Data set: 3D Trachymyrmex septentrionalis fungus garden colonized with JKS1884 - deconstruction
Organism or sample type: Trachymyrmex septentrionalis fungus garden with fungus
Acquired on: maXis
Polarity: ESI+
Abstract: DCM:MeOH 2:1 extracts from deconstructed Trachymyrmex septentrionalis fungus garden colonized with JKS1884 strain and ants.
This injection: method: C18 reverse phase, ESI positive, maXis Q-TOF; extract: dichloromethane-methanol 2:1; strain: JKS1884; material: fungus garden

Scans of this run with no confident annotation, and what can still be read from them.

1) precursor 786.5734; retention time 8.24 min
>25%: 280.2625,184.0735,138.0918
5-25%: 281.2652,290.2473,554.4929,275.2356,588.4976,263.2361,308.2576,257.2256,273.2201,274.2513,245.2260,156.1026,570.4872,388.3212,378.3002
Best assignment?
Small ions: 156.1026 C8H14NO2+, 138.0918 C8H12NO+. Formula: undetermined. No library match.

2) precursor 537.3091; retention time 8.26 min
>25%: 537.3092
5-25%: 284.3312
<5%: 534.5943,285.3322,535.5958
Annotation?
Ion formula probably C31H47NaO4P+. This ion alone may not settle the call.

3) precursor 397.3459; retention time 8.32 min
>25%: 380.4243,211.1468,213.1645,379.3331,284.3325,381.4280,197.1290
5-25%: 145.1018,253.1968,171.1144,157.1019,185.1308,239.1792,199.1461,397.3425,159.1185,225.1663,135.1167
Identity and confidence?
Fragment formulas: 213.1645 C16H21+, 145.1018 C11H13+. Ion formula C28H45O+; adduct and structure open.
